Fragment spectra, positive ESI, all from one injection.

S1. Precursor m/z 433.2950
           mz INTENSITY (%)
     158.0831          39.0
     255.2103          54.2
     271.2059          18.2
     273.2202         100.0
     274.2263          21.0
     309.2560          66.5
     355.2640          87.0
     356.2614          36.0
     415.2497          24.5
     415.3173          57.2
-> Best ion formula, uncertain: C26H41O5+. Eluted at 4.9 min.
Peaks: 355.2640 = C24H35O2+ (loss of C2H6O3); 309.2560 = C23H33+ (loss of C3H8O5); 273.2202 = C19H29O+ (loss of C7H12O4); 271.2059 = C19H27O+ (loss of C7H14O4); 255.2103 = C19H27+ (loss of C7H14O5)

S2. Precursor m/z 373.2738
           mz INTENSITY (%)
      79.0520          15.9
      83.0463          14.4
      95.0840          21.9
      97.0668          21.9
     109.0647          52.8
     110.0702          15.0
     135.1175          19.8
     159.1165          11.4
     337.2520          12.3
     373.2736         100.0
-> Ion formula C24H37O3+; adduct and structure open. Eluted at 4.9 min.

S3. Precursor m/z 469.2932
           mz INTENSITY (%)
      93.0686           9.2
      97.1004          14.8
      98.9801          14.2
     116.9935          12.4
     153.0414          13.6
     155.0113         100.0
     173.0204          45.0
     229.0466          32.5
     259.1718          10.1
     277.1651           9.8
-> Best ion formula, uncertain: C22H46O8P+. Eluted at 5.0 min.

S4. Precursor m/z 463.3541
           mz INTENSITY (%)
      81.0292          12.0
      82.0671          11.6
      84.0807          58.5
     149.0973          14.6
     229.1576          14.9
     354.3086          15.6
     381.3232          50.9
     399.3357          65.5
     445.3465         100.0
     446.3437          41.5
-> Best ion formula, uncertain: C27H47N2O4+. A better scan would help confirm this. Eluted at 4.6 min.

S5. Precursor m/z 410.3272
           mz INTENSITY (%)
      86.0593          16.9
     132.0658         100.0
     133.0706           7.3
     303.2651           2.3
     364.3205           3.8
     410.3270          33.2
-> Best ion formula, uncertain: C24H44NO4+. Likely class: Carboxylic acids and derivatives. Eluted at 4.8 min.
Peaks: 410.3270 = C24H44NO4+ precursor; 132.0658 = C5H10NO3+; 86.0593 = C4H8NO+

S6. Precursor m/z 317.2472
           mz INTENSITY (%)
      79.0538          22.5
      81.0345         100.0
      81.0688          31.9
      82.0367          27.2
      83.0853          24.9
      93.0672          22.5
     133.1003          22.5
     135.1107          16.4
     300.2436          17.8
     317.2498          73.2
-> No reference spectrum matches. Formula: undetermined. By mass alone: 133.1003 C10H13+, 83.0853 C6H11+, 79.0538 C6H7+. Eluted at 4.5 min.

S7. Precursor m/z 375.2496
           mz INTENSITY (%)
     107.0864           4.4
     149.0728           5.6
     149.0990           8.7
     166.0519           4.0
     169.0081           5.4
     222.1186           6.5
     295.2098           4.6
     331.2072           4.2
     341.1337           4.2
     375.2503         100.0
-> Best ion formula, uncertain: C21H36NaO4+. Another ion of the same compound would help confirm this. Eluted at 4.4 min.

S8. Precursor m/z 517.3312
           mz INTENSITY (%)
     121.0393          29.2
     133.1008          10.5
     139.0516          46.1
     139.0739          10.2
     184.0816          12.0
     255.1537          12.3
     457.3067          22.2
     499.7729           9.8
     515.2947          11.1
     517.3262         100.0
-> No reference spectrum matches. Formula: undetermined. Neutral losses: C2H4O2 to 457.3067. By mass alone: 133.1008 C10H13+. Eluted at 4.5 min.

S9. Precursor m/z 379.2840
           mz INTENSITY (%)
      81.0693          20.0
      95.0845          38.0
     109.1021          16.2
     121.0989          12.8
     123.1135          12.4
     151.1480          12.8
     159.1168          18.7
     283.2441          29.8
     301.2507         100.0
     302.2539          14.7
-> C23H39O4+; most likely C23H38O4 as [M+H]+. No structure assigned. Eluted at 4.9 min.
Peaks: 301.2507 = C21H33O+ (loss of C2H6O3); 159.1168 = C12H15+; 151.1480 = C11H19+; 95.0845 = C7H11+; 81.0693 = C6H9+
Structure candidates for C23H38O4 [M+H]+, most likely first: 10% Persenone A, CCCCCC=CCC=CCCCCCC=CC(=O)CC(O)COC(C)=O; 90% something else

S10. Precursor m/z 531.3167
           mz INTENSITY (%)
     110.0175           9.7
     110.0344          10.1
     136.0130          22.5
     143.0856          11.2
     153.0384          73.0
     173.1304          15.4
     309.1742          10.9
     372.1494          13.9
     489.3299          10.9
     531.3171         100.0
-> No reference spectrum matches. Formula: undetermined. By mass alone: 143.0856 C11H11+. Eluted at 4.3 min.

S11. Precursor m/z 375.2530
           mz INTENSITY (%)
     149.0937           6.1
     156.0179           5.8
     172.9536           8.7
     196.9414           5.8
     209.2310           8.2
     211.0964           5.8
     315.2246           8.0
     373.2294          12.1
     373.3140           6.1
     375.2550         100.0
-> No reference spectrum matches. Formula: undetermined. Eluted at 4.4 min.

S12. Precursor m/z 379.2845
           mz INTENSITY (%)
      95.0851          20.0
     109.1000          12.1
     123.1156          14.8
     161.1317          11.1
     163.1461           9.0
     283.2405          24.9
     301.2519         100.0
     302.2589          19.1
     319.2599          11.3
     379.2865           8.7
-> C23H39O4+; most likely C23H38O4 as [M+H]+. No structure assigned. Eluted at 4.9 min.
Peaks: 379.2865 = C23H39O4+ precursor; 319.2599 = C21H35O2+ (loss of C2H4O2); 302.2589 = C21H34O+•; 301.2519 = C21H33O+ (loss of C2H6O3); 283.2405 = C21H31+ (loss of C2H8O4); 161.1317 = C12H17+; 123.1156 = C9H15+; 109.1000 = C8H13+; 95.0851 = C7H11+
Structure candidates for C23H38O4 [M+H]+, most likely first: 10% Persenone A, CCCCCC=CCC=CCCCCCC=CC(=O)CC(O)COC(C)=O; 90% something else

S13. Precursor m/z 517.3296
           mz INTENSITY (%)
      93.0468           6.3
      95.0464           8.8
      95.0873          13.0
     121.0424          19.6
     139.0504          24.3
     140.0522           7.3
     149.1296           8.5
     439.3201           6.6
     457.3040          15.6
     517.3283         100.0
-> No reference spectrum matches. Formula: undetermined. Eluted at 4.5 min.

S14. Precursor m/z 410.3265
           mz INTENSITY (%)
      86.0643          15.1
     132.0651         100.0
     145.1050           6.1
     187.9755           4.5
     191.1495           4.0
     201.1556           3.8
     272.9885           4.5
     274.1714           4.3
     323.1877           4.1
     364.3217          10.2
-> C24H44NO4+; most likely C24H43NO4 as [M+H]+. No structure assigned. Likely class: Carboxylic acids and derivatives. Eluted at 4.7 min.
Peaks: 364.3217 = C23H42NO2+ (loss of CH2O2); 132.0651 = C5H10NO3+

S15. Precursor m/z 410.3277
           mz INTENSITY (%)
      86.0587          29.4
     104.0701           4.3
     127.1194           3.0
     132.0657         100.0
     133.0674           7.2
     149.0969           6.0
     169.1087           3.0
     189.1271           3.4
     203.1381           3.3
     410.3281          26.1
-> Best ion formula, uncertain: C24H44NO4+. Likely class: Carboxylic acids and derivatives. Eluted at 4.7 min.
Peaks: 410.3281 = C24H44NO4+ precursor; 132.0657 = C5H10NO3+; 104.0701 = C4H10NO2+; 86.0587 = C4H8NO+

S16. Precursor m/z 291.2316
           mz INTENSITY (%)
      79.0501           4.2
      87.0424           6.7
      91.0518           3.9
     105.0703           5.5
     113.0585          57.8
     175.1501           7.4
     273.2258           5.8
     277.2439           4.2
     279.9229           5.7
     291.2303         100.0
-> C19H31O2+; most likely C19H30O2 as [M+H]+. No structure assigned. Eluted at 5.0 min.
Peaks: 291.2303 = C19H31O2+ precursor; 113.0585 = C6H9O2+ (loss of C13H22); 105.0703 = C8H9+ (loss of C11H22O2)
Structure candidates for C19H30O2 [M+H]+, most likely first: 24% 4-Androstenediol, CC12CCC(O)C=C1CCC1C2CCC2(C)C(O)CCC12; 4% 17beta-Hydroxy-2alpha-methyl-5alpha-estran-3-one, CC1CC2C(CCC3C2CCC2(C)C(O)CCC32)CC1=O; 72% something else

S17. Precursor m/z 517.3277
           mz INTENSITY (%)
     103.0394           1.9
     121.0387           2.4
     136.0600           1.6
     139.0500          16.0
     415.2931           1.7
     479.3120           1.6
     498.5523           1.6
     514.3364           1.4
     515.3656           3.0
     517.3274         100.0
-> Best ion formula, uncertain: C29H45N2O6+. Eluted at 4.6 min.
Peaks: 517.3274 = C29H45N2O6+ precursor; 479.3120 = C26H43N2O6+ (loss of C3H2); 415.2931 = C25H39N2O3+ (loss of C4H6O3); 139.0500 = C6H7N2O2+; 136.0600 = C4H10NO4+; 121.0387 = C6H5N2O+; 103.0394 = C4H7O3+

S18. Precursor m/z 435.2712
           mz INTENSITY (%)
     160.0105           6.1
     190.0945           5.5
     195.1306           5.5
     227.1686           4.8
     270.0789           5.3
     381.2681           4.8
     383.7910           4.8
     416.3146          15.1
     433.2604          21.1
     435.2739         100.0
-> Best ion formula, uncertain: C23H40NaO6+. A better scan would help confirm this. Eluted at 4.3 min.

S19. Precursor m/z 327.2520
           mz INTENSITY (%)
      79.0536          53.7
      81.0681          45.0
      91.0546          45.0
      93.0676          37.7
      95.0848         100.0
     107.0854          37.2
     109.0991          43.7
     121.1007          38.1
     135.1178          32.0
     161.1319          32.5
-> C19H35O4+; most likely C19H34O4 as [M+H]+. No structure assigned. Eluted at 4.7 min.
Peaks: 161.1319 = C12H17+ (loss of C7H18O4); 121.1007 = C9H13+; 107.0854 = C8H11+; 95.0848 = C7H11+; 91.0546 = C7H7+; 79.0536 = C6H7+
Structure candidates for C19H34O4 [M+H]+, most likely first: 18% Avocadyne Acetate, C#CCCCCCCCCCCCC(O)CC(O)COC(C)=O; 5% 1,2-dihydroxyheptadec-16-yn-4-yl acetate, C#CCCCCCCCCCCCC(CC(O)CO)OC(C)=O; 77% something else

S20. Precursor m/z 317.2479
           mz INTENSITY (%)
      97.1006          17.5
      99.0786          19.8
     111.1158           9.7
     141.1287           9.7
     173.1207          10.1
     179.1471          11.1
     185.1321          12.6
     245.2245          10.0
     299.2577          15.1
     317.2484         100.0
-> Best ion formula, uncertain: C21H33O2+. Eluted at 4.4 min.

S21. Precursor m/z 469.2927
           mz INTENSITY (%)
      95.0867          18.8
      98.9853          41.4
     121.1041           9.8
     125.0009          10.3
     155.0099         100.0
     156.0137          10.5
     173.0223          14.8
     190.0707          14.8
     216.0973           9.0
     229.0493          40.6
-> Tentatively the lipid LPG O-16:1 (C22H45O8P, [M+H]+). Eluted at 4.9 min.

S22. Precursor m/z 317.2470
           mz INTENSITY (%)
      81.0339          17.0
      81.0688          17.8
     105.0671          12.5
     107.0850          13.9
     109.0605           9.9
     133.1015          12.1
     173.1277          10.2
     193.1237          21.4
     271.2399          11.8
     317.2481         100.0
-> Ion formula C21H33O2+; adduct and structure open. Eluted at 4.5 min.

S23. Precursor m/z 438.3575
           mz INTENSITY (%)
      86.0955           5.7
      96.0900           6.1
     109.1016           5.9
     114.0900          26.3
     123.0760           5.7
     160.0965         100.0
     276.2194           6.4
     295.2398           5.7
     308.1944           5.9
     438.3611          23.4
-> Best ion formula, uncertain: C26H48NO4+. Eluted at 5.1 min.
Peaks: 438.3611 = C26H48NO4+ precursor; 160.0965 = C7H14NO3+; 114.0900 = C6H12NO+; 109.1016 = C8H13+; 86.0955 = C5H12N+

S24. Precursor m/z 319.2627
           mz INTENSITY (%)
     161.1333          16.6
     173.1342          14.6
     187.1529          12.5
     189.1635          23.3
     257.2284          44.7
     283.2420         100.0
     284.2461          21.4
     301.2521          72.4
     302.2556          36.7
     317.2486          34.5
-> Ion formula C21H35O2+; adduct and structure open. A better scan would help confirm this. Eluted at 4.6 min.

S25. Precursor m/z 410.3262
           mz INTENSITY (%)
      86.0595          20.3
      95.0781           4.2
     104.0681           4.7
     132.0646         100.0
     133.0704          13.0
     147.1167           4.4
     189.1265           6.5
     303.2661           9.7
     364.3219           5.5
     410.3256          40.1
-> Best ion formula, uncertain: C24H44NO4+. Likely class: Carboxylic acids and derivatives. Eluted at 4.8 min.
Peaks: 410.3256 = C24H44NO4+ precursor; 364.3219 = C23H42NO2+ (loss of CH2O2); 303.2661 = C21H35O+ (loss of C3H9NO3); 189.1265 = C13H17O+; 147.1167 = C11H15+; 132.0646 = C5H10NO3+; 86.0595 = C4H8NO+

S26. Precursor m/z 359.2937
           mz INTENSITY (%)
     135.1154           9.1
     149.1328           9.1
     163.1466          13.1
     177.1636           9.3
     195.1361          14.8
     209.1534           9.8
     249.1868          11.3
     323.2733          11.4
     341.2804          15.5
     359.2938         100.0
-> Tentatively Lithocholic acid, CC(CCC(=O)O)C1CCC2C3CCC4CC(O)CCC4(C)C3CCC12C or a related isomer (C24H40O3, [M+H-H2O]+). Likely class: Steroids and steroid derivatives. Eluted at 5.1 min.
Peaks: 359.2938 = C24H39O2+ precursor; 341.2804 = C24H37O+ (loss of H2O); 323.2733 = C24H35+ (loss of 2 H2O); 209.1534 = C13H21O2+ (loss of C11H18); 195.1361 = C12H19O2+ (loss of C12H20); 177.1636 = C13H21+ (loss of C11H18O2); 163.1466 = C12H19+ (loss of C12H20O2); 149.1328 = C11H17+; 135.1154 = C10H15+

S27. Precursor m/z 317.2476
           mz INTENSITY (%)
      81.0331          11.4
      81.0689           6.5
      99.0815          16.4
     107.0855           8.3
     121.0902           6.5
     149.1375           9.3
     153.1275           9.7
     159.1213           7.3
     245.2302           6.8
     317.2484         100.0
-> Ion formula C21H33O2+; adduct and structure open. Eluted at 4.4 min.

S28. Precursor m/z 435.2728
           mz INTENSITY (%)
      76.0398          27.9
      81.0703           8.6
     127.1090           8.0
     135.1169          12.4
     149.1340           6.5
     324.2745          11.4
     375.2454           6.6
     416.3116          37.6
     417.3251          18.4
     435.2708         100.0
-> Best ion formula, uncertain: C23H40NaO6+. A better scan would help confirm this. Eluted at 4.3 min.

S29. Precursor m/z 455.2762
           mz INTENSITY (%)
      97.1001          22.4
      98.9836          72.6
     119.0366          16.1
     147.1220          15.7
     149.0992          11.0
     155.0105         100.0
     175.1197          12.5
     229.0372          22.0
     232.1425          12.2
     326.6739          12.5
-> Tentatively the lipid LPG O-15:1 (C21H43O8P, [M+H]+). A better scan would help confirm this. Eluted at 4.6 min.
Peaks: 155.0105 = C3H8O5P+; 98.9836 = H4O4P+; 97.1001 = C7H13+

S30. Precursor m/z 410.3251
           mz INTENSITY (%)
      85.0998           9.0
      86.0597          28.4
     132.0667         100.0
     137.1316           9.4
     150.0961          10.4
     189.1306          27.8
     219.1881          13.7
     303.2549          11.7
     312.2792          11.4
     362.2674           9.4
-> Best ion formula, uncertain: C24H44NO4+. Eluted at 4.7 min.

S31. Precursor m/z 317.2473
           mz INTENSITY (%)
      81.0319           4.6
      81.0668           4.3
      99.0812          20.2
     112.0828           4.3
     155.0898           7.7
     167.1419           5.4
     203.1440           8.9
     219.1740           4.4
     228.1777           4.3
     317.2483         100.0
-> Ion formula C21H33O2+; adduct and structure open. Eluted at 4.4 min.

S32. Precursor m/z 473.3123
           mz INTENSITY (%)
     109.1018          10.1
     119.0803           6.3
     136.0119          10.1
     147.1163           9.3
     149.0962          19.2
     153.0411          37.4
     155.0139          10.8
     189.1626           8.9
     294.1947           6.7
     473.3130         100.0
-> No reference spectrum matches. Formula: undetermined. By mass alone: 149.0962 C10H13O+, 147.1163 C11H15+, 119.0803 C4H11N2O2+, 109.1018 C8H13+. Eluted at 5.1 min.

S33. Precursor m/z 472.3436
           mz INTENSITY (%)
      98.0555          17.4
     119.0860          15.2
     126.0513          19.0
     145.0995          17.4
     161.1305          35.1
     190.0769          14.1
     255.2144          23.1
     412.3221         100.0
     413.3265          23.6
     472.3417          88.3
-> Best ion formula, uncertain: C29H46NO4+. Likely class: Steroids and steroid derivatives. Eluted at 4.6 min.
Peaks: 472.3417 = C29H46NO4+ precursor; 412.3221 = C27H42NO2+ (loss of C2H4O2); 190.0769 = C15H10+•; 119.0860 = C9H11+
Structure candidates for C29H45NO4 [M+H]+, most likely first: 21% Sipeimine, 3-Ac, CC(=O)OC1CCC2(C)C(C1)C(=O)CC1C3CCC4C(CN5CC(C)CCC5C4(C)O)C3CC12; 79% something else

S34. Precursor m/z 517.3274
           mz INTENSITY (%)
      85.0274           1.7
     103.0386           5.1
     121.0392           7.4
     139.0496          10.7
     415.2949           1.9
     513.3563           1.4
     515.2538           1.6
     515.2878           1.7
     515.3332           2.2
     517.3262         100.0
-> Best ion formula, uncertain: C29H45N2O6+. Eluted at 4.5 min.
Peaks: 517.3262 = C29H45N2O6+ precursor; 415.2949 = C25H39N2O3+ (loss of C4H6O3); 139.0496 = C6H7N2O2+; 121.0392 = C6H5N2O+; 103.0386 = C4H7O3+; 85.0274 = C4H5O2+

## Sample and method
Sample origin: Homo sapiens
Acquired on: maXis
Extract: methanol-water (1:1)
Material: feces
Clinical group: healthy
Method: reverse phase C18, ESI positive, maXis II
Project: twin study
